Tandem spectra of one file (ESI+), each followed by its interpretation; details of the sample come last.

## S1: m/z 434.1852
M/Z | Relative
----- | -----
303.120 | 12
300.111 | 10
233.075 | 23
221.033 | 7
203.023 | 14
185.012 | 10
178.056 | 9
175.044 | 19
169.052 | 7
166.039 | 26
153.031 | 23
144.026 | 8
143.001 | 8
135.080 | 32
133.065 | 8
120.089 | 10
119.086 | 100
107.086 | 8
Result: Unassigned. Eluted at 5.8 min.

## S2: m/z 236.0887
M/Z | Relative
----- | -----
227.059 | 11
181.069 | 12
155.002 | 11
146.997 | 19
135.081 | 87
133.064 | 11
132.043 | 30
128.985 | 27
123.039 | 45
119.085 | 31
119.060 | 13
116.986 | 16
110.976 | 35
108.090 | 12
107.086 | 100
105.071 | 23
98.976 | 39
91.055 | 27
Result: Unassigned. Eluted at 5.8 min.

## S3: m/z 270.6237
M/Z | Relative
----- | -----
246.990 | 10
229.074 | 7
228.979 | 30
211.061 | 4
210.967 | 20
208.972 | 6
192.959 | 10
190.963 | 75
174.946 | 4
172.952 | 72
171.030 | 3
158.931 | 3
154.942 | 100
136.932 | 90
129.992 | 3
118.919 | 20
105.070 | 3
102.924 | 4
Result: Reads as inorganic or metal-containing ion. Eluted at 6.2 min.

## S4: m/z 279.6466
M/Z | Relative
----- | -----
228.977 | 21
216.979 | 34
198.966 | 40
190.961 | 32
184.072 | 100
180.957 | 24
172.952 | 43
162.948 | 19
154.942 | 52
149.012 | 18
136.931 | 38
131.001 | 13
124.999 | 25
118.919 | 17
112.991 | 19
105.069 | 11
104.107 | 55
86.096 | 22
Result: Not annotated. Eluted at 6.3 min.

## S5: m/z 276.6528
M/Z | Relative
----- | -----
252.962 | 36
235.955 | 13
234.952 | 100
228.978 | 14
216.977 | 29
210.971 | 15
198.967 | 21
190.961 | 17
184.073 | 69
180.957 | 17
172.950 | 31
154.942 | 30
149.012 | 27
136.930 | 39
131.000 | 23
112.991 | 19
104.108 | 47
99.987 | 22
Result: Reads as inorganic or metal-containing ion. This scan alone may not settle the call. Eluted at 6.4 min.

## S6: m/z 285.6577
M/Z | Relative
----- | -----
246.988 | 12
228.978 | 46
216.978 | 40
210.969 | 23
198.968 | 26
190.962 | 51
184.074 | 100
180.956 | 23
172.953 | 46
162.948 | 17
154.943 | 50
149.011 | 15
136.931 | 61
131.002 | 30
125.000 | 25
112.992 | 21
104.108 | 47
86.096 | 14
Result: Reads as inorganic or metal-containing ion. This scan alone may not settle the call. Eluted at 6.4 min.

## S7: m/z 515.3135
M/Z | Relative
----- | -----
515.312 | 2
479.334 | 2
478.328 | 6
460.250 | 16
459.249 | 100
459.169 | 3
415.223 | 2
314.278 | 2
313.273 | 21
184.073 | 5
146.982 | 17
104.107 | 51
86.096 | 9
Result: No confident match or formula. Eluted at 6.5 min.

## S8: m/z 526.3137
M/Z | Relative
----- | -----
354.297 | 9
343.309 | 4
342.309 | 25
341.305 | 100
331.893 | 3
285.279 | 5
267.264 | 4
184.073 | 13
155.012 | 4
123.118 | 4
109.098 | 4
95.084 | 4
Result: A weak lead: LPS 18:0, C24H48NO9P, [M+H]+. Eluted at 6.9 min.
Fragment ions: 184.073: C5H15NO4P+; 285.279: C18H37O2+; 341.305: C21H41O3+ (C3H8NO6P lost)

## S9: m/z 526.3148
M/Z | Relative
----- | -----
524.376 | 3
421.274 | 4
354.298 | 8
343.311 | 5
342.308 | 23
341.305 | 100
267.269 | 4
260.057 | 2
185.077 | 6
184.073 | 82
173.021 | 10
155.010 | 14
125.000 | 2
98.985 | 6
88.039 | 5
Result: A weak lead: LPS 18:0, C24H48NO9P, [M+H]+. Eluted at 6.9 min.
Fragment ions: 88.039: C3H6NO2+; 98.985: H4O4P+; 155.010: C3H8O5P+; 173.021: C3H10O6P+; 184.073: C5H15NO4P+; 267.269: C18H35O+; 341.305: C21H41O3+ (C3H8NO6P lost)

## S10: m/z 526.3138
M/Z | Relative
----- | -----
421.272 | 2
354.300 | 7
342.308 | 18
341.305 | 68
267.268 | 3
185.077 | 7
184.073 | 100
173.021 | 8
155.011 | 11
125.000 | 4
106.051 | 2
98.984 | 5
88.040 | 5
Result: A weak lead: LPS 18:0, C24H48NO9P, [M+H]+. Eluted at 6.9 min.
Fragment ions: 88.040: C3H6NO2+; 98.984: H4O4P+; 125.000: C2H6O4P+; 155.011: C3H8O5P+; 173.021: C3H10O6P+; 184.073: C5H15NO4P+; 341.305: C21H41O3+ (C3H8NO6P lost); 354.300: C21H40NO3+ (C3H9O6P lost)

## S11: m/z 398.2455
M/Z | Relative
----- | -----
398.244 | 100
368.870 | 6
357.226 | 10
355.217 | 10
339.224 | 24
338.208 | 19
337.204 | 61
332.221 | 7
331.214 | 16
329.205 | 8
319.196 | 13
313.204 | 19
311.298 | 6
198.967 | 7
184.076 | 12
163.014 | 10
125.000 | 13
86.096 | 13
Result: Composition C26H33NNaO+; not identified further. This ion alone may not settle the call. Some main peaks are unassigned, so the spectrum may be mixed. Eluted at 7.5 min.

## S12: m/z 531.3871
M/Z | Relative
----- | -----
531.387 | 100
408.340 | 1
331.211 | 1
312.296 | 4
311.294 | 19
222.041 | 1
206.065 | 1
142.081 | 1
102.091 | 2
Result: Ion C27H56NaO8+, likely [M+Na]+ of C27H56O8; structure open. Likely class: Organooxygen compounds. This ion alone may not settle the call. Eluted at 7.6 min.
Fragment ions: 311.294: C20H39O2+; 531.387: precursor

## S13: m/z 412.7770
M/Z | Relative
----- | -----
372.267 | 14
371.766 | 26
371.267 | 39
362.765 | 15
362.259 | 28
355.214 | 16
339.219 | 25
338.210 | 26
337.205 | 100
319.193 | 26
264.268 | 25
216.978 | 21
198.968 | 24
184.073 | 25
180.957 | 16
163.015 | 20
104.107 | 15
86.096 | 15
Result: Unassigned. Eluted at 8.2 min.

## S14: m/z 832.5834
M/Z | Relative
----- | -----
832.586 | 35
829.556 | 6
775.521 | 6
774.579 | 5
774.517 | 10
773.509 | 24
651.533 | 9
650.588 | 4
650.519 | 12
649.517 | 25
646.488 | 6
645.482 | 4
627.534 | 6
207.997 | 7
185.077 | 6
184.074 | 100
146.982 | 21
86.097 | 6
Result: Best ion formula, uncertain: C46H84NNaO8P+. Eluted at 8.7 min.
Fragment ions: 86.097: C5H12N+; 146.982: C2H5NaO4P+; 650.588: C44H76NO2+ (C2H8NaO6P lost); 773.509: C43H75NaO8P+ (C3H9N lost); 832.586: precursor

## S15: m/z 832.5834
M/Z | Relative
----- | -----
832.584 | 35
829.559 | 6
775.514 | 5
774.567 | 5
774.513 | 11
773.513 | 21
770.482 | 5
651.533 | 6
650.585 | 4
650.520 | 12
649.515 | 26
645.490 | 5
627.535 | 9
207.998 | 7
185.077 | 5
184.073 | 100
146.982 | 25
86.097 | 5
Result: Best ion formula, uncertain: C46H84NNaO8P+. Eluted at 8.7 min.
Fragment ions: 86.097: C5H12N+; 146.982: C2H5NaO4P+; 207.998: C3H8NNaO6P+; 645.490: C43H65O4+ (C3H19NNaO4P lost); 832.584: precursor

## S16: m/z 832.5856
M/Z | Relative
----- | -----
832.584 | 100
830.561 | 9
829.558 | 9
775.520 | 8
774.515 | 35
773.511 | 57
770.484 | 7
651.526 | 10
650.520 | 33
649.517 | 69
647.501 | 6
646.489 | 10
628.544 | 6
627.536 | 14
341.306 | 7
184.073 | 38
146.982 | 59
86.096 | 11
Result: Best ion formula, uncertain: C46H84NNaO8P+. Likely class: Glycerophospholipids. Eluted at 8.9 min.
Fragment ions: 86.096: C5H12N+; 146.982: C2H5NaO4P+; 341.306: C21H41O3+; 627.536: C41H71O4+; 773.511: C43H75NaO8P+ (C3H9N lost); 774.515: C43H76NaO8P+•; 832.584: precursor

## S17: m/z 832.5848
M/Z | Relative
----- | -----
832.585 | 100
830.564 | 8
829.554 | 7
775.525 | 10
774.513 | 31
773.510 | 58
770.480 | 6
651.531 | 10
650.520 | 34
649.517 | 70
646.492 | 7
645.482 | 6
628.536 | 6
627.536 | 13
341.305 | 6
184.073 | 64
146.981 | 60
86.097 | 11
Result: Best ion formula, uncertain: C46H84NNaO8P+. Eluted at 9.0 min.
Fragment ions: 86.097: C5H12N+; 146.981: C2H5NaO4P+; 341.305: C21H41O3+; 627.536: C41H71O4+; 773.510: C43H75NaO8P+ (C3H9N lost); 775.525: C43H77NaO8P+ (C3H7N lost); 832.585: precursor

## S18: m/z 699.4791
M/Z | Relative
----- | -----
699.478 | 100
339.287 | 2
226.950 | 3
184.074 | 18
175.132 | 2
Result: A weak lead: PC 30:4, C38H68NO8P, [M+H]+. What was isolated is the M+1 isotope of that ion. Eluted at 9.0 min.

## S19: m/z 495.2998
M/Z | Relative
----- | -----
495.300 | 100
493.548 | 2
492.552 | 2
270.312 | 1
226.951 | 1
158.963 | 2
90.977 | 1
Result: Composition C29H45NaO3P+; not identified further. This ion alone may not settle the call. Eluted at 9.2 min.

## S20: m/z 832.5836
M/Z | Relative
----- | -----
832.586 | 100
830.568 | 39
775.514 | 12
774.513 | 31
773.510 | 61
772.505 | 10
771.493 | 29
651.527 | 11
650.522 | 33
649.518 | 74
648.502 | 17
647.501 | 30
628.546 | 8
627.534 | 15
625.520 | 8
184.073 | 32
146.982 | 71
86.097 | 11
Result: Probably PC 40:7, C48H82NO8P, as [M+H]+. This scan alone may not settle the call. Eluted at 9.3 min.
Fragment ions: 86.097: C5H12N+; 184.073: C5H15NO4P+; 625.520: C41H69O4+; 627.534: C41H71O4+; 628.546: C44H70NO+; 647.501: C36H72O7P+ (C12H11NO lost); 772.505: C45H73O8P+•; 773.510: C45H74O8P+ (C3H9N lost); 832.586: precursor

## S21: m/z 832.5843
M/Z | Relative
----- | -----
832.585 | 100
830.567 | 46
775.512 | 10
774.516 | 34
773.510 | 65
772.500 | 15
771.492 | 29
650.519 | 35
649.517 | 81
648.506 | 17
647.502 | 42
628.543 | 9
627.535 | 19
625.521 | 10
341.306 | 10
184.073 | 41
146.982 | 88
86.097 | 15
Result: Best ion formula, uncertain: C48H83NO8P+. This scan alone may not settle the call. Eluted at 9.3 min.
Fragment ions: 86.097: C5H12N+; 184.073: C5H15NO4P+; 341.306: C21H41O3+; 625.521: C41H69O4+; 627.535: C41H71O4+; 773.510: C45H74O8P+ (C3H9N lost); 832.585: precursor

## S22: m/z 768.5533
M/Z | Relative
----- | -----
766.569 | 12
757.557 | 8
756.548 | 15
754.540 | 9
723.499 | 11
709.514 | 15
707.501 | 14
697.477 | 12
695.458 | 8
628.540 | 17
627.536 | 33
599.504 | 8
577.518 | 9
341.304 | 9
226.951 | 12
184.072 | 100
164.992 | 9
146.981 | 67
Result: Composition C43H79NO8P+; not identified further. Likely class: Glycerophospholipids. This scan alone may not settle the call. Eluted at 9.5 min.
Fragment ions: 184.072: C9H12O4+•; 577.518: C37H69O4+ (C6H10NO4P lost); 599.504: C39H67O4+ (C4H12NO4P lost); 627.536: C41H71O4+ (C2H8NO4P lost); 628.540: C41H72O4+•; 707.501: C41H72O7P+ (C2H7NO lost); 723.499: C41H72O8P+ (C2H7N lost); 754.540: C42H77NO8P+ (CH2 lost)

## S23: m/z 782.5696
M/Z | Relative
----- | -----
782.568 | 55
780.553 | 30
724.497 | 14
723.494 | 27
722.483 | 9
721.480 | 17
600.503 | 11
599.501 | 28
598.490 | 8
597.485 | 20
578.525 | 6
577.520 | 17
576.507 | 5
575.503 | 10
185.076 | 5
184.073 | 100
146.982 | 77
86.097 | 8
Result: Best ion formula, uncertain: C42H82NNaO8P+. Likely class: Glycerophospholipids. Eluted at 9.5 min.
Fragment ions: 86.097: C5H12N+; 146.982: C2H5NaO4P+; 577.520: C37H69O4+; 599.501: C37H68NaO4+ (C5H14NO4P lost); 723.494: C39H73NaO8P+ (C3H9N lost); 782.568: precursor

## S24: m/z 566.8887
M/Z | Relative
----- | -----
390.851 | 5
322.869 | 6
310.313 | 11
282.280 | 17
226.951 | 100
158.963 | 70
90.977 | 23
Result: Likely salt cluster ion: C8O8F12Na5+. Eluted at 9.8 min.

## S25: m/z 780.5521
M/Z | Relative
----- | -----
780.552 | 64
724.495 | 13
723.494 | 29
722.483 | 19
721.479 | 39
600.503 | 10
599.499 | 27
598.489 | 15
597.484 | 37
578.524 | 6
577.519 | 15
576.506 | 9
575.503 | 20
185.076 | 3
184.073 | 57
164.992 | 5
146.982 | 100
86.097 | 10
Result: A weak lead: PC 34:2, C42H80NO8P, [M+Na]+. Eluted at 9.8 min.
Fragment ions: 86.097: C5H12N+; 146.982: C2H5NaO4P+; 164.992: C2H7NaO5P+; 721.479: C39H71NaO8P+ (C3H9N lost); 723.494: C39H73NaO8P+ (C3H7N lost); 780.552: precursor

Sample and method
Sample origin: Mus musculus
Acquired on: impact
Preparation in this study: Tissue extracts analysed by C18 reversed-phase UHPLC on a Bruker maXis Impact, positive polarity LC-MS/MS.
Treatment: GBS colonization
Material: uterus
Method: C18 RP-UHPLC positive maXis Impact
